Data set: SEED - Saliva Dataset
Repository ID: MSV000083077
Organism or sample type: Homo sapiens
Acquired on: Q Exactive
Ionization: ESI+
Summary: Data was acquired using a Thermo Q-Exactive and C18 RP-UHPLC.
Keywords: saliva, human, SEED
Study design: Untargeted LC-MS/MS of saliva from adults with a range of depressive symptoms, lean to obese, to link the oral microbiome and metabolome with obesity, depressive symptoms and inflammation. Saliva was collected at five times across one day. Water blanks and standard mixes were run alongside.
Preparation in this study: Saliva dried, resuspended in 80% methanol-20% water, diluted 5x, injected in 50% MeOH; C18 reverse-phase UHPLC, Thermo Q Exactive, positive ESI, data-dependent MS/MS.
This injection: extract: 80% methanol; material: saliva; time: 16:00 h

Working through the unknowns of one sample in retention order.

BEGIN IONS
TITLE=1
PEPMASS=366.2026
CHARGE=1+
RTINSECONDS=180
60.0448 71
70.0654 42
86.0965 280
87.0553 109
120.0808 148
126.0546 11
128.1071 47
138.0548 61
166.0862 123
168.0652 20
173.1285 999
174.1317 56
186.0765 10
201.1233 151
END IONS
Tentatively Ser-Leu-Phe, CC(C)CC(NC(=O)C(N)CO)C(=O)NC(Cc1ccccc1)C(=O)O or a related isomer (C18H27N3O5, [M+H]+). Class: Polypeptides.
Assigned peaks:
- 201.1233: C9H17N2O3+
- 173.1285: C8H17N2O2+
- 166.0862: C9H12NO2+
- 138.0548: C7H8NO2+
- 128.1071: C7H14NO+
- 120.0808: C8H10N+
- 87.0553: C3H7N2O+
- 86.0965: C5H12N+
- 70.0654: C4H8N+
- 60.0448: C2H6NO+
Chance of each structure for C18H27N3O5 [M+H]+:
- Ser-Leu-Phe, CC(C)CC(NC(=O)C(N)CO)C(=O)NC(Cc1ccccc1)C(=O)O 26%
- Ser-Ile-Phe, CCC(C)C(NC(=O)C(N)CO)C(=O)NC(Cc1ccccc1)C(=O)O 7%
- not listed 67%

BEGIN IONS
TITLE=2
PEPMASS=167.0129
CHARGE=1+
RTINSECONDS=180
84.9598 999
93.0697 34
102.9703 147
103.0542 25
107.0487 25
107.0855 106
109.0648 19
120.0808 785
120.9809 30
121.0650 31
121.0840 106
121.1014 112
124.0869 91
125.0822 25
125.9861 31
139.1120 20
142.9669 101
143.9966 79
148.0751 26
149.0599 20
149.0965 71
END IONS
Probably not a sample metabolite as such: calcium adduct ion, CaC5H7N2O2+. A better scan would help confirm this.

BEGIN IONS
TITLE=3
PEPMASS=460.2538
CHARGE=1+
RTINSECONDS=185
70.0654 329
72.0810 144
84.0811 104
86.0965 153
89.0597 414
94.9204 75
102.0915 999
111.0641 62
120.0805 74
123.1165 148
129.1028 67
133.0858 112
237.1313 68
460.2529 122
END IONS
Candidate ion formulas, none certain: C22H38NO9+ 0.84. Under C22H38NO9+: assigned ions: 133.0858 C6H13O3+, 123.1165 C9H15+, 89.0597 C4H9O2+. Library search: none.

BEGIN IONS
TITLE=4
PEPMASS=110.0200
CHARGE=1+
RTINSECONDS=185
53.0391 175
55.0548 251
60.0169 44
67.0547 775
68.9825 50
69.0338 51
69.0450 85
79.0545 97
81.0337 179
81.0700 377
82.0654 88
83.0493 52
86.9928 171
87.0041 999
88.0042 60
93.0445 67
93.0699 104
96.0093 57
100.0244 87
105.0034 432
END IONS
Probably not a sample metabolite as such: magnesium adduct ion, MgC2H4N3O+. A better scan would help confirm this.

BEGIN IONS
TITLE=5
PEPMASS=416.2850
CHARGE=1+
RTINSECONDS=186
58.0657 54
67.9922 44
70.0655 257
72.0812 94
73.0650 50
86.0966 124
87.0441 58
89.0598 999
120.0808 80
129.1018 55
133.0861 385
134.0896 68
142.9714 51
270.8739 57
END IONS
Ion formula C18H42NO9+; adduct and structure open. A better scan would help confirm this.
Assigned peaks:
- 133.0861: C6H13O3+
- 89.0598: C4H9O2+
- 87.0441: C4H7O2+
- 73.0650: C4H9O+

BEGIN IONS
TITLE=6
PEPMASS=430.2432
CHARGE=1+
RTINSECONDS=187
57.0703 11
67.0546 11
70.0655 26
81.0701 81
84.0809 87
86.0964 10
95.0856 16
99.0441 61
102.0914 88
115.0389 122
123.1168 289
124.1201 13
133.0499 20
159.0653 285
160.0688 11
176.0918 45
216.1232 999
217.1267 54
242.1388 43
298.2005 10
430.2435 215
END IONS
[M+H]+ of C21H35NO8, probably COC(=O)CCC(=O)OCCN1C(C)(C)CC(OC(=O)CCC(=O)OC)CC1(C)C. Class: Carboxylic acids and derivatives.
Assigned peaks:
- 430.2435: C21H36NO8+ (precursor)
- 242.1388: C12H20NO4+
- 216.1232: C10H18NO4+
- 176.0918: C7H14NO4+
- 159.0653: C7H11O4+ from *CCOC(=O)CCC(=O)OC
- 123.1168: C9H15+
- 115.0389: C5H7O3+ from *C(=O)CCC(=O)OC
- 102.0914: C5H12NO+
- 99.0441: C5H7O2+
- 84.0809: C5H10N+ tetrahydropyridinium (piperidine type)
- 81.0701: C6H9+
Chance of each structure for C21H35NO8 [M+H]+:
- COC(=O)CCC(=O)OCCN1C(C)(C)CC(OC(=O)CCC(=O)OC)CC1(C)C 78%
- not listed 22%

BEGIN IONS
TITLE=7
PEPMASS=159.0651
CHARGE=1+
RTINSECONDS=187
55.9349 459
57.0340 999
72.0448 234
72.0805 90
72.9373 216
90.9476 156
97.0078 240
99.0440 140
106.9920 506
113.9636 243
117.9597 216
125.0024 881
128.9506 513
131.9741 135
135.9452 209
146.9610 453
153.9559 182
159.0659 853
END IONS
Ion formula probably C7H11O4+. A better scan would help confirm this. Some main peaks are unassigned, so the spectrum may be mixed.

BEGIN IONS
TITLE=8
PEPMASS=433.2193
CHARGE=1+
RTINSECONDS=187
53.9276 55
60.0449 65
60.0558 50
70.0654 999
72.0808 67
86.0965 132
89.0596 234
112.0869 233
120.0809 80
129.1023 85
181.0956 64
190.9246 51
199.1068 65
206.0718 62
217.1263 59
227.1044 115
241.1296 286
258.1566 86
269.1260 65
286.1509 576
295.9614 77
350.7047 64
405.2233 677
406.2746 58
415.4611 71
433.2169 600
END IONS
Low-mass fragments fit 129.1023 C6H13N2O+, 120.0809 C8H10N+, 112.0869 C5H10N3+, 89.0596 C4H9O2+, 86.0965 C5H12N+, 72.0808 C4H10N+, 70.0654 C4H8N+, 60.0449 C2H6NO+. Often a marker: 89.0596 (polyethylene glycol unit), 70.0654 (proline immonium); isomers are possible. Candidate ion formulas, none certain: C20H29N6O5+ 0.13. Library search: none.

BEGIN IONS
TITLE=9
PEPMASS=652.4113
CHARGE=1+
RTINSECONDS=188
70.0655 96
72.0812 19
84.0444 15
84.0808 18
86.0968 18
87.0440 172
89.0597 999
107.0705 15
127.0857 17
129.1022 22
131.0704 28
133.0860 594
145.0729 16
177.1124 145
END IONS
[M+NH4]+ of C28H58O15, probably HO-PEG14-OH, OCCOCCOCCOCCOCCOCCOCCOCCOCCOCCOCCOCCOCCOCCO. Class: Organooxygen compounds.
Assigned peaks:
- 177.1124: C8H17O4+ from *CCOCCOCCOCCO
- 133.0860: C6H13O3+ from *CCOCCOCCO
- 89.0597: C4H9O2+ from *CCOCCO
- 87.0440: C4H7O2+
Chance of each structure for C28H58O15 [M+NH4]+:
- HO-PEG14-OH, OCCOCCOCCOCCOCCOCCOCCOCCOCCOCCOCCOCCOCCOCCO 86%
- not listed 14%

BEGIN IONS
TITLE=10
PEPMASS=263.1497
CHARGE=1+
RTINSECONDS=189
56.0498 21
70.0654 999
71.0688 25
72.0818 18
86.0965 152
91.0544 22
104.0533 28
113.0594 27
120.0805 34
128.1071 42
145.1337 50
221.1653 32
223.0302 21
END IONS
Candidate ion formulas, none certain: C13H19N4O2+ 0.67. Under C13H19N4O2+: fragment formulas: 128.1071 C7H14NO+, 86.0965 C5H12N+, 70.0654 C4H8N+. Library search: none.

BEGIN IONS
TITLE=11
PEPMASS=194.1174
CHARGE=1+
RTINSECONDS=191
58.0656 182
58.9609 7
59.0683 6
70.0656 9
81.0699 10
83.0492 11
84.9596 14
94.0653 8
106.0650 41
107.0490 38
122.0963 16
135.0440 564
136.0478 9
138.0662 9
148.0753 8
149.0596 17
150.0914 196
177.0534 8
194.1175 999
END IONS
Tentatively (4-carboxyphenyl)methyl-trimethylazanium, C[N+](C)(C)Cc1ccc(C(=O)O)cc1 (C11H16NO2, [M]+).
Assigned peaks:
- 194.1175: C11H16NO2+ (precursor)
- 150.0914: C9H12NO+ (loss of C2H4O)
- 135.0440: C8H7O2+ (loss of C3H9N)
- 107.0490: C7H7O+ (loss of C4H9NO)
- 106.0650: C7H8N+ (loss of C4H8O2)
- 58.0656: C3H8N+
Chance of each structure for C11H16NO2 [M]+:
- (4-carboxyphenyl)methyl-trimethylazanium, C[N+](C)(C)Cc1ccc(C(=O)O)cc1 55%
- (3-carboxyphenyl)methyl-trimethylazanium, C[N+](C)(C)Cc1cccc(C(=O)O)c1 6%
- not listed 39%

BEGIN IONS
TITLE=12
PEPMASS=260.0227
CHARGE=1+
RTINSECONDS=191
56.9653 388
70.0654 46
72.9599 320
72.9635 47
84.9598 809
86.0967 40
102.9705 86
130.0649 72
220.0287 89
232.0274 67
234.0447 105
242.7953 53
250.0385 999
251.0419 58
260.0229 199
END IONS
Probably not a sample metabolite as such: calcium adduct ion, CaC11H10NO4+.

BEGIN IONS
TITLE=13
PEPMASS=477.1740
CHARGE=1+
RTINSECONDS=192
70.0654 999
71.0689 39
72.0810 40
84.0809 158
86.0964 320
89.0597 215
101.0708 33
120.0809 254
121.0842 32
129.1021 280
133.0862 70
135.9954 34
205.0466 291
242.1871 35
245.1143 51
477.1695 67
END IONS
Ion formula probably C23H24F3N4O4+.
Assigned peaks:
- 477.1695: C23H24F3N4O4+ (precursor)
- 129.1021: C6H13N2O+
- 120.0809: C8H10N+
- 86.0964: C5H12N+
- 84.0809: C5H10N+
- 72.0810: C4H10N+
- 70.0654: C4H8N+

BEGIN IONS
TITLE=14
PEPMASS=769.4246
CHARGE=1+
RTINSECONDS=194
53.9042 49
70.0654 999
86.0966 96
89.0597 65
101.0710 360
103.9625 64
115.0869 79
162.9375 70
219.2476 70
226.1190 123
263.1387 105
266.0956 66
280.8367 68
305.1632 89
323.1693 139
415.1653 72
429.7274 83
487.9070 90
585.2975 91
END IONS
Likely formula C38H56N8O9 ([M+H]+, ion C38H57N8O9+). Class: Carboxylic acids and derivatives.
Assigned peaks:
- 323.1693: C14H27O8+
- 266.0956: C20H12N+
- 263.1387: C14H19N2O3+
- 226.1190: C10H16N3O3+
- 115.0869: C5H11N2O+
- 101.0710: C4H9N2O+
- 86.0966: C5H12N+
- 70.0654: C4H8N+

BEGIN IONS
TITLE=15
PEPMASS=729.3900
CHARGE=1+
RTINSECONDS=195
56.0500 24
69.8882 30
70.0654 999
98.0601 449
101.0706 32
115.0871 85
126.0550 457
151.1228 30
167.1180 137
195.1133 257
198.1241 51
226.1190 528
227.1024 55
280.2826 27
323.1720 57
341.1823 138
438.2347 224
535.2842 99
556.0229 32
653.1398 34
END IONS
Likely formula C35H52N8O9 ([M+H]+, ion C35H53N8O9+). Class: Polypeptides.
Assigned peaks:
- 535.2842: C20H39N8O9+
- 438.2347: C20H32N5O6+
- 227.1024: C10H15N2O4+
- 226.1190: C10H16N3O3+
- 198.1241: C9H16N3O2+
- 195.1133: C10H15N2O2+
- 167.1180: C9H15N2O+
- 126.0550: C6H8NO2+
- 115.0871: C5H11N2O+
- 98.0601: C5H8NO+
- 70.0654: C4H8N+
Chance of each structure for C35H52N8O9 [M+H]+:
- NC(=O)CCC(NC(=O)C1CCCN1C(=O)C1CCCN1C(=O)C1CCCN1C(=O)C1CCCN1C(=O)C1CCCN1)C(=O)N1CCCC1C(=O)O (in silico) 15%
- not listed 85%

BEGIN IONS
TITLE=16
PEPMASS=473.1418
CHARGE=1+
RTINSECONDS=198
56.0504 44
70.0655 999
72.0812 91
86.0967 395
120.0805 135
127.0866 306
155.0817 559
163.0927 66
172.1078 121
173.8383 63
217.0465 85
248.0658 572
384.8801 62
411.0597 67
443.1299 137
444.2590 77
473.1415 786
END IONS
Low-mass fragments fit 172.1078 C7H14N3O2+, 155.0817 C7H11N2O2+, 127.0866 C6H11N2O+, 120.0805 C8H10N+, 86.0967 C5H12N+, 72.0812 C4H10N+, 70.0655 C4H8N+. Often a marker: 86.0967 (leucine or isoleucine immonium), 70.0655 (proline immonium); isomers are possible. No confident formula. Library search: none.

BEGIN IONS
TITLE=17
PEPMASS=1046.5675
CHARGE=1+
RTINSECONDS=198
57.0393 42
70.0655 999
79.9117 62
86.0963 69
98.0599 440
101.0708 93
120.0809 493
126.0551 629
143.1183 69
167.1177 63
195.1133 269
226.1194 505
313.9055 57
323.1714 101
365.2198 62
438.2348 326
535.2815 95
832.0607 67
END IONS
Low-mass fragments fit 167.1177 C9H15N2O+, 143.1183 C7H15N2O+, 126.0551 C6H8NO2+, 120.0809 C8H10N+, 101.0708 C4H9N2O+, 98.0599 C5H8NO+, 86.0963 C5H12N+, 70.0655 C4H8N+. Often a marker: 120.0809 (phenylalanine immonium), 70.0655 (proline immonium); isomers are possible. No confident formula. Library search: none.

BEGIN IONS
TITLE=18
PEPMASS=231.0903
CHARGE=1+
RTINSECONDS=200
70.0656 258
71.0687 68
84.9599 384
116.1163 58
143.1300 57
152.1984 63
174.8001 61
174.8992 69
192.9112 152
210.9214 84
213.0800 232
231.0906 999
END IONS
Neutral losses: H2O to 213.0800. Low-mass fragments fit 70.0656 C4H8N+. Often a marker: 70.0656 (proline immonium); isomers are possible. No confident formula. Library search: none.

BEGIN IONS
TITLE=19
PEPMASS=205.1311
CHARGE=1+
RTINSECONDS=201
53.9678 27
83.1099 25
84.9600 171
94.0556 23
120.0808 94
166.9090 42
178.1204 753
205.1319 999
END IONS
Ion formula C10H18N2NaO+; adduct and structure open. A better scan would help confirm this.
Assigned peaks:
- 205.1319: C10H18N2NaO+ (precursor)
- 178.1204: C9H17NNaO+ (loss of HCN)
- 120.0808: C8H10N+ (loss of C2H8NNaO)
